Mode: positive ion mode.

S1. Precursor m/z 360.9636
86.102 (3)
86.996 (2)
120.085 (2)
136.080 (4)
177.015 (27)
178.019 (2)
193.976 (14)
201.127 (2)
233.995 (2)
235.002 (100)
236.007 (14)
236.999 (8) [C9H5N2O4S+]
281.007 (57) [C11H9N2O3S2+ (*Oc1ccc2nc(C3=NC(C(=O)O)CS3)sc2c1)]
282.009 (7)
283.004 (5) [C10H7N2O6S+ loss of CH2S2]
360.966 (3) [precursor]
ID: Likely Sulfoluciferin, O=C(O)C1CSC(c2nc3ccc(OS(=O)(=O)O)cc3s2)=N1 (C11H8N2O6S3, [M+H]+). Likely class: Carboxylic acids and derivatives. (p = 0.79). tR 3.5 min.
Chance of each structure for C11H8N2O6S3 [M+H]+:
  Sulfoluciferin, O=C(O)C1CSC(c2nc3ccc(OS(=O)(=O)O)cc3s2)=N1 0.79
  something else 0.21

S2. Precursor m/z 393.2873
209.132 (5) [C11H17N2O2+]
275.179 (2)
292.204 (9) [C16H26N3O2+]
293.190 (5) [C16H25N2O3+]
302.189 (10)
303.193 (3)
353.199 (2)
371.211 (2)
376.261 (100) [C21H34N3O3+ loss of NH3]
377.265 (26)
378.267 (3)
ID: [M+NH4]+ of C21H33N3O3; best candidate, uncertain: CC(C)(C)C(=O)Nc1cc(NC(=O)C(C)(C)C)cc(NC(=O)C(C)(C)C)c1. Likely class: Benzene and substituted derivatives. (p = 0.67). tR 5.7 min.
Chance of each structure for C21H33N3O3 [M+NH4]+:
  CC(C)(C)C(=O)Nc1cc(NC(=O)C(C)(C)C)cc(NC(=O)C(C)(C)C)c1 0.67
  N-[3,5-bis(2-methylbutanoylamino)phenyl]-2-methylbutanamide, CCC(C)C(=O)Nc1cc(NC(=O)C(C)CC)cc(NC(=O)C(C)CC)c1 0.05
  something else 0.28

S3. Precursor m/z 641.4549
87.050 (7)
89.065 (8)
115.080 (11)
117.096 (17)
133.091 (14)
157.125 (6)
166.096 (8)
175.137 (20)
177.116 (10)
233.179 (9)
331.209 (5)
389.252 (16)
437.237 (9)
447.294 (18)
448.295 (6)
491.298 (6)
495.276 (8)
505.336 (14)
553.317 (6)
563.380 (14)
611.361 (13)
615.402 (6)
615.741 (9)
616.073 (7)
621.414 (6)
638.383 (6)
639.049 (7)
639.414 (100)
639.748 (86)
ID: Tentative composition C32H65O12+. The call may need more than this one scan. Some main peaks are unassigned, so the spectrum may be mixed. tR 9.1 min.

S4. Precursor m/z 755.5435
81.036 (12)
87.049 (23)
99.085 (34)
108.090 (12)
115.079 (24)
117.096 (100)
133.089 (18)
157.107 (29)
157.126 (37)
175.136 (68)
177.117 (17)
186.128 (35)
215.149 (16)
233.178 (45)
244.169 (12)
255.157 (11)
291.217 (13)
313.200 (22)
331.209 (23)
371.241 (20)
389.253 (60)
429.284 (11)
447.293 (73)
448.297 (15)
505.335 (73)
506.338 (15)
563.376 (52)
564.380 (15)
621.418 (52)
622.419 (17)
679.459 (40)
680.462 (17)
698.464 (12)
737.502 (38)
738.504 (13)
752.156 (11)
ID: No annotation. tR 9.3 min.

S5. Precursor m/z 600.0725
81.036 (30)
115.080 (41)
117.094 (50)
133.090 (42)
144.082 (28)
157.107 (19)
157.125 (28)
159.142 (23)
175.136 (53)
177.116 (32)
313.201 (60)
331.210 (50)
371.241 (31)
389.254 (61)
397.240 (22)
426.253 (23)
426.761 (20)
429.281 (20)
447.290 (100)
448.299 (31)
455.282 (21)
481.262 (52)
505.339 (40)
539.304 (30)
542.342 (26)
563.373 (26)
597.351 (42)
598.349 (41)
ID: Unknown. tR 8.5 min.

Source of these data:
Sample origin: Mus musculus
Mass spectrometer: impact
Run details: method: LC-MS C18 positive ESI, maXis Impact; infection phase: post; extract: 50% methanol; health: healthy; latitude and longitude as deposited: 32.84 N, 117.26 W; time: day 49 post-infection; material: feces; treatment: uninfected control
